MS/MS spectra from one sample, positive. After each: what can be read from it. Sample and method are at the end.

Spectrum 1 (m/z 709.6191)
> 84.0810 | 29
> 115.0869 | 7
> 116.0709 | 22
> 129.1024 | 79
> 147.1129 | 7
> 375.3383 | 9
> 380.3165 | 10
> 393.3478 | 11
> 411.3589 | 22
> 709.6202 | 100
By mass alone: 147.1129 C6H15N2O2+, 116.0709 C5H10NO2+, 115.0869 C5H11N2O+, 84.0810 C5H10N+. RT 8.2 min.

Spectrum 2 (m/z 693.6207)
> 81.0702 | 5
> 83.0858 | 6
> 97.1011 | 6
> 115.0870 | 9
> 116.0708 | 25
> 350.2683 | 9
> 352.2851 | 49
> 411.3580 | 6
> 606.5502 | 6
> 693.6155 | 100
By mass alone: 116.0708 C5H10NO2+, 115.0870 C5H11N2O+, 97.1011 C7H13+, 83.0858 C6H11+, 81.0702 C6H9+. RT 8.2 min.

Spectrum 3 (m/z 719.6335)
> 81.0702 | 4 <C6H9+>
> 83.0857 | 4 <C6H11+>
> 95.0856 | 8 <C7H11+>
> 109.1014 | 3 <C8H13+>
> 116.0707 | 24 <C5H10NO2+>
> 184.0734 | 8 <C9H12O4+•>
> 378.3007 | 48 <C23H40NO3+>
> 380.3167 | 4 <C23H42NO3+>
> 437.3748 | 6 <C26H49N2O3+>
> 719.6312 | 100 <C44H83N2O5+ (precursor)>
Ion formula probably C44H83N2O5+. Estimated probability 0.52. RT 8.4 min.

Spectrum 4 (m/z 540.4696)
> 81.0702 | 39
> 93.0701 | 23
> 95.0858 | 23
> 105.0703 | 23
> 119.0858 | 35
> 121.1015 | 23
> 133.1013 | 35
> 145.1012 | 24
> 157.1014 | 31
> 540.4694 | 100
By mass alone: 157.1014 C12H13+, 145.1012 C11H13+, 133.1013 C10H13+, 121.1015 C9H13+, 119.0858 C9H11+, 105.0703 C8H9+, 95.0858 C7H11+, 93.0701 C7H9+, 81.0702 C6H9+. RT 8.5 min.

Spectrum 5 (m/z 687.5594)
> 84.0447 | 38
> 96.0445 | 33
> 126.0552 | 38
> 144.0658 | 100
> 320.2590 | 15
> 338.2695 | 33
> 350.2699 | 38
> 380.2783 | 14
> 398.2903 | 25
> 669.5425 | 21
By mass alone: 144.0658 C6H10NO3+, 84.0447 C4H6NO+. RT 8.4 min.

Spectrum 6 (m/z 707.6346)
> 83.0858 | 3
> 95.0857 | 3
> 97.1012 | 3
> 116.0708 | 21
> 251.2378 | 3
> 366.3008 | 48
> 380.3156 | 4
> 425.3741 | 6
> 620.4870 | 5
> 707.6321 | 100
By mass alone: 116.0708 C5H10NO2+, 97.1012 C7H13+, 95.0857 C7H11+, 83.0858 C6H11+. RT 8.6 min.

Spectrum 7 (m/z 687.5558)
> 84.0447 | 37 <C4H6NO+>
> 96.0446 | 31 <C5H6NO+>
> 126.0551 | 44 <C6H8NO2+>
> 137.0691 | 10
> 144.0657 | 100 <C6H10NO3+>
> 320.2587 | 18 <C20H34NO2+>
> 338.2697 | 33 <C20H36NO3+>
> 350.2696 | 38 <C21H36NO3+>
> 398.2907 | 27 <C22H40NO5+>
> 669.5433 | 20 <C38H73N2O7+ loss of H2O>
Likely formula C38H74N2O8 ([M+H]+, ion C38H75N2O8+). Estimated probability 0.82. RT 8.4 min.
Candidates for C38H74N2O8 [M+H]+, with the chance of each: CC(C)CCCCCCCCCCC(O)CC(=O)NC1C(O)OC(CO)C(O)C1NC(=O)CC(O)CCCCCCCCCCC(C)C (in silico) 0.06; CCCCCCCCCCCCCC(O)CC(=O)NC1C(O)OC(CO)C(O)C1NC(=O)CC(O)CCCCCCCCCCCCC (in silico) 0.05; other 0.89

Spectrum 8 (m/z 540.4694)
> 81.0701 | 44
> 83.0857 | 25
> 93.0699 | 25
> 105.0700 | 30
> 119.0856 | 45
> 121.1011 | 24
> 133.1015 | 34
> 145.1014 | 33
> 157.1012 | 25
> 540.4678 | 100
By mass alone: 157.1012 C12H13+, 145.1014 C11H13+, 133.1015 C10H13+, 121.1011 C9H13+, 119.0856 C9H11+, 105.0700 C8H9+, 93.0699 C7H9+, 83.0857 C6H11+, 81.0701 C6H9+. RT 8.6 min.

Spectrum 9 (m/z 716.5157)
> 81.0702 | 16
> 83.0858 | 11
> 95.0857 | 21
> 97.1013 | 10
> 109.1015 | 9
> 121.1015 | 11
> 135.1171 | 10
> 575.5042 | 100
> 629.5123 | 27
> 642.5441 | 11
By mass alone: 135.1171 C10H15+, 121.1015 C9H13+, 109.1015 C8H13+, 97.1013 C7H13+, 95.0857 C7H11+, 83.0858 C6H11+, 81.0702 C6H9+. RT 8.5 min.

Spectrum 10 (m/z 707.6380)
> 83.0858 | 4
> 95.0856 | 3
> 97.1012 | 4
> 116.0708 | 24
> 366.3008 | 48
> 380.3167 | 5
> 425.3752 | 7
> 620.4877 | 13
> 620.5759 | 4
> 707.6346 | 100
By mass alone: 116.0708 C5H10NO2+, 97.1012 C7H13+, 95.0856 C7H11+, 83.0858 C6H11+. RT 8.3 min.

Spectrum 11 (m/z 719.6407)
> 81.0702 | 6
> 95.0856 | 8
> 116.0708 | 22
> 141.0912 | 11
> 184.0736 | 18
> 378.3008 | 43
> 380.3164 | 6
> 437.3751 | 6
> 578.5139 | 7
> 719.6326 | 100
By mass alone: 116.0708 C5H10NO2+, 95.0856 C7H11+, 81.0702 C6H9+. RT 8.7 min.

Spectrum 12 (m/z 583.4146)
> 105.0700 | 12 <C8H9+>
> 107.0856 | 11 <C8H11+>
> 119.0857 | 21 <C9H11+>
> 133.0649 | 100 <C9H9O+>
> 133.1012 | 12 <C10H13+>
> 145.1013 | 15 <C11H13+>
> 157.1014 | 15 <C12H13+>
> 171.1171 | 11 <C13H15+>
> 185.1327 | 13 <C14H17+>
> 203.1433 | 45 <C14H19O+>
[M+H]+ of C40H54O3; a weak lead is 4',4'-dihydroxyechinenone, CC(C=CC=C(C)C=CC1=C(C)C(=O)CCC1(C)C)=CC=CC=C(C)C=CC=C(C)C=CC1=C(C)C(O)(O)CCC1(C)C or something close to it. Class: Prenol lipids. Estimated probability 0.51. RT 8.7 min.
Candidates for C40H54O3 [M+H]+, with the chance of each: 4',4'-dihydroxyechinenone, CC(C=CC=C(C)C=CC1=C(C)C(=O)CCC1(C)C)=CC=CC=C(C)C=CC=C(C)C=CC1=C(C)C(O)(O)CCC1(C)C 0.07; CC(C=CC=C(C)C=CC=C(C)C=CC(O)C(C)(C)O)=CC=CC=C(C)C=CC=C(C)C=CC1=C(C)C(=O)CCC1(C)C 0.03; other 0.90

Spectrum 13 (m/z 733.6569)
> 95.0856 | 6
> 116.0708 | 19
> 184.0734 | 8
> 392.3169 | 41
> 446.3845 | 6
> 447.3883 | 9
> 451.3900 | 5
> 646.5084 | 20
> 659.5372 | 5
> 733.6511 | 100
By mass alone: 116.0708 C5H10NO2+, 95.0856 C7H11+. RT 8.5 min.

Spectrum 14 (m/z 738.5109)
> 83.0856 | 18 <C6H11+>
> 95.0856 | 22 <C7H11+>
> 120.9662 | 46
> 164.0085 | 57 <C2H8NNaO4P+>
> 236.1497 | 100 <C10H22NO5+>
> 500.3944 | 36
> 549.4882 | 85
> 575.5040 | 20
> 597.4858 | 35 <C37H66NaO4+>
> 738.5052 | 21 <C39H74NNaO8P+ (precursor)>
Tentatively the lipid PE 34:2 (C39H74NO8P, [M+Na]+). Another ion of the same compound would help confirm this. Estimated probability 0.66. RT 8.7 min.

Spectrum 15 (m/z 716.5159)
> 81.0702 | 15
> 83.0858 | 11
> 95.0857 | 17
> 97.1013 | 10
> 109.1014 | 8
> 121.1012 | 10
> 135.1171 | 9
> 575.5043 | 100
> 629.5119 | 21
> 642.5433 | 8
By mass alone: 135.1171 C10H15+, 121.1012 C9H13+, 109.1014 C8H13+, 97.1013 C7H13+, 95.0857 C7H11+, 83.0858 C6H11+, 81.0702 C6H9+. RT 8.6 min.

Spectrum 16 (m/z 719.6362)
> 81.0702 | 6 <C6H9+>
> 83.0859 | 3 <C6H11+>
> 95.0857 | 6 <C7H11+>
> 109.1015 | 4 <C8H13+>
> 116.0708 | 20 <C5H10NO2+>
> 184.0738 | 8 <C9H12O4+•>
> 378.3009 | 48 <C23H40NO3+>
> 380.3137 | 3
> 437.3747 | 6 <C26H49N2O3+>
> 719.6315 | 100 <C44H83N2O5+ (precursor)>
Ion formula probably C44H83N2O5+. Estimated probability 0.52. RT 8.4 min.

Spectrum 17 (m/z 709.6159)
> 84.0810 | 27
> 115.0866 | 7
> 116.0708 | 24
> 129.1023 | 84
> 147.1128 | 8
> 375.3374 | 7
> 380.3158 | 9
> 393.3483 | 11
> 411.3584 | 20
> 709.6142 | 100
By mass alone: 147.1128 C6H15N2O2+, 116.0708 C5H10NO2+, 115.0866 C5H11N2O+, 84.0810 C5H10N+. RT 8.2 min.

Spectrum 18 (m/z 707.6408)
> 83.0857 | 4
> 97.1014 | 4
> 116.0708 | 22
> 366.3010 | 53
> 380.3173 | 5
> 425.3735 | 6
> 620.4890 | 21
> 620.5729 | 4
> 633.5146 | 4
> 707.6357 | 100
By mass alone: 116.0708 C5H10NO2+, 97.1014 C7H13+, 83.0857 C6H11+. RT 8.3 min.

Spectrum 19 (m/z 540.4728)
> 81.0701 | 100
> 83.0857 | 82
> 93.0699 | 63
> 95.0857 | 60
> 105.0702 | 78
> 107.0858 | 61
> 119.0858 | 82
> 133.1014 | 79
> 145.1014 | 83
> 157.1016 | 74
By mass alone: 157.1016 C12H13+, 145.1014 C11H13+, 133.1014 C10H13+, 119.0858 C9H11+, 107.0858 C8H11+, 105.0702 C8H9+, 95.0857 C7H11+, 93.0699 C7H9+, 83.0857 C6H11+, 81.0701 C6H9+. Tentative formulas, best first: C31H62N3O4+ (100% of fragment height). RT 8.7 min.

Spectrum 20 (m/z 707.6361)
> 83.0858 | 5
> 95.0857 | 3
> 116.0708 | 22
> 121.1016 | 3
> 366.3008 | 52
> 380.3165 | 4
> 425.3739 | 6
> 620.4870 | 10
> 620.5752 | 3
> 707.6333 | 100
By mass alone: 121.1016 C9H13+, 116.0708 C5H10NO2+, 95.0857 C7H11+, 83.0858 C6H11+. RT 8.4 min.

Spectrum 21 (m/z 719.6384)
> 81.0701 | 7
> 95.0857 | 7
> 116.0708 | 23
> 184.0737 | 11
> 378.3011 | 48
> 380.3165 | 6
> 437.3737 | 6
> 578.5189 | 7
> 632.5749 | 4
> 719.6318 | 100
By mass alone: 116.0708 C5H10NO2+, 95.0857 C7H11+, 81.0701 C6H9+. RT 8.6 min.

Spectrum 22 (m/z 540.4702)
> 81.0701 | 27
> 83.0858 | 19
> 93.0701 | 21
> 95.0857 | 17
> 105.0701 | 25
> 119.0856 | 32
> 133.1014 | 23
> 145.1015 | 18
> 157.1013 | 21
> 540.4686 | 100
By mass alone: 157.1013 C12H13+, 145.1015 C11H13+, 133.1014 C10H13+, 119.0856 C9H11+, 105.0701 C8H9+, 95.0857 C7H11+, 93.0701 C7H9+, 83.0858 C6H11+, 81.0701 C6H9+. RT 8.2 min.

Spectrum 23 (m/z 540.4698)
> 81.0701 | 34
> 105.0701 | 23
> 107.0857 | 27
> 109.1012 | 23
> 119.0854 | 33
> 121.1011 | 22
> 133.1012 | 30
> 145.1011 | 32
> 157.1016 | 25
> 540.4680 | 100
By mass alone: 157.1016 C12H13+, 145.1011 C11H13+, 133.1012 C10H13+, 121.1011 C9H13+, 119.0854 C9H11+, 109.1012 C8H13+, 107.0857 C8H11+, 105.0701 C8H9+, 81.0701 C6H9+. RT 8.4 min.

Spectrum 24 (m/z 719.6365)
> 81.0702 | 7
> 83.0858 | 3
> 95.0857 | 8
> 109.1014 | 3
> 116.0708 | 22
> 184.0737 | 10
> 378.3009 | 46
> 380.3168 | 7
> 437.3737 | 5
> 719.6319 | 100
By mass alone: 116.0708 C5H10NO2+, 109.1014 C8H13+, 95.0857 C7H11+, 83.0858 C6H11+, 81.0702 C6H9+. RT 8.5 min.

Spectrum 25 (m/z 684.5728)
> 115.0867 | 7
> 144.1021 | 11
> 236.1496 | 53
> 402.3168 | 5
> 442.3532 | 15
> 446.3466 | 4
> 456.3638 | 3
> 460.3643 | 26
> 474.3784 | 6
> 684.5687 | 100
By mass alone: 115.0867 C5H11N2O+. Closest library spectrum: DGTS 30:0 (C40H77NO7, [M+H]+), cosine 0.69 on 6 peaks; too weak to name it. RT 8.5 min.

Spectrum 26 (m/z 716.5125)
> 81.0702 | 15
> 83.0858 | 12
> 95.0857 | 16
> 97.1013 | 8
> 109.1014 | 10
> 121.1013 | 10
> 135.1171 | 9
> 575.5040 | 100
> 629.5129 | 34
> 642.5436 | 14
By mass alone: 135.1171 C10H15+, 121.1013 C9H13+, 109.1014 C8H13+, 97.1013 C7H13+, 95.0857 C7H11+, 83.0858 C6H11+, 81.0702 C6H9+. Tentative formulas, best first: C42H70NO8+ (94% of fragment height). RT 8.5 min.

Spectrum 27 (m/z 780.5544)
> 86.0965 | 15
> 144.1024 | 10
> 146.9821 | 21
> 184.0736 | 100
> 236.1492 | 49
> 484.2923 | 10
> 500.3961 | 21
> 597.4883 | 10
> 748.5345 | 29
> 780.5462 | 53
By mass alone: 144.1024 C7H14NO2+, 86.0965 C5H12N+. RT 8.2 min.

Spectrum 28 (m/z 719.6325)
> 81.0702 | 5 <C6H9+>
> 83.0859 | 2 <C6H11+>
> 95.0857 | 5 <C7H11+>
> 109.1015 | 3 <C8H13+>
> 116.0708 | 21 <C5H10NO2+>
> 184.0736 | 6 <C9H12O4+•>
> 263.2368 | 2 <C18H31O+>
> 378.3012 | 46 <C23H40NO3+>
> 437.3742 | 7 <C26H49N2O3+>
> 719.6313 | 100 <C44H83N2O5+ (precursor)>
Ion formula probably C44H83N2O5+. Estimated probability 0.52. RT 8.3 min.

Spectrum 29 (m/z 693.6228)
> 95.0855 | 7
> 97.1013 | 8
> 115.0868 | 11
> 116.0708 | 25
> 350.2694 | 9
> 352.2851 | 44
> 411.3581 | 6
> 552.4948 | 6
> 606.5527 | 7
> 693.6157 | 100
By mass alone: 116.0708 C5H10NO2+, 115.0868 C5H11N2O+, 97.1013 C7H13+, 95.0855 C7H11+. RT 8.4 min.

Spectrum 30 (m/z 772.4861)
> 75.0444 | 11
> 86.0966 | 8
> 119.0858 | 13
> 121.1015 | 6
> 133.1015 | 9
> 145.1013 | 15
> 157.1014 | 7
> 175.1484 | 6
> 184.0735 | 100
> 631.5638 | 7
By mass alone: 157.1014 C12H13+, 145.1013 C11H13+, 133.1015 C10H13+, 121.1015 C9H13+, 119.0858 C9H11+, 86.0966 C5H12N+, 75.0444 C3H7O2+. RT 8.7 min.

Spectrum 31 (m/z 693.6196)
> 95.0855 | 5 <C7H11+>
> 97.1014 | 6 <C7H13+>
> 115.0869 | 11 <C5H11N2O+>
> 116.0708 | 23 <C5H10NO2+>
> 184.0743 | 7 <C9H12O4+•>
> 350.2693 | 6 <C21H36NO3+>
> 352.2851 | 37 <C21H38NO3+>
> 411.3585 | 6 <C24H47N2O3+>
> 606.5541 | 6
> 693.6158 | 100 <C42H81N2O5+ (precursor)>
Ion formula probably C42H81N2O5+. A better scan would help confirm this. Estimated probability 0.59. RT 8.3 min.

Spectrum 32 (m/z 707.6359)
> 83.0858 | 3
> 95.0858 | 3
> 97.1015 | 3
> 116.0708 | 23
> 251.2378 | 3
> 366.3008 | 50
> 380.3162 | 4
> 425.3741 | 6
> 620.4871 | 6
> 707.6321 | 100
By mass alone: 116.0708 C5H10NO2+, 97.1015 C7H13+, 95.0858 C7H11+, 83.0858 C6H11+. RT 8.5 min.

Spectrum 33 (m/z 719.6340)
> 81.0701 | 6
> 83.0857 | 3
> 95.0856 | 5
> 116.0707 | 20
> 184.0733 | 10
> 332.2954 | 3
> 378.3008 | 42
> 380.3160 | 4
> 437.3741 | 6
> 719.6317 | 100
By mass alone: 116.0707 C5H10NO2+, 95.0856 C7H11+, 83.0857 C6H11+, 81.0701 C6H9+. RT 8.5 min.

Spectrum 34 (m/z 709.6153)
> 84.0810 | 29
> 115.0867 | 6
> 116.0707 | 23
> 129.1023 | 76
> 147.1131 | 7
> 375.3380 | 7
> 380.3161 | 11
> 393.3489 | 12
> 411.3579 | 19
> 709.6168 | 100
By mass alone: 116.0707 C5H10NO2+, 115.0867 C5H11N2O+, 84.0810 C5H10N+. RT 8.2 min.

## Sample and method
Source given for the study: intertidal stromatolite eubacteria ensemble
MS platform: Q Exactive
Preparation in this study: Stromatolite extracts and Combiflash C18 fractions analysed by LC-MS/MS on a Q Exactive.
Flag: 3
Material: stromatolite
Setting: intertidal pool
Dataset: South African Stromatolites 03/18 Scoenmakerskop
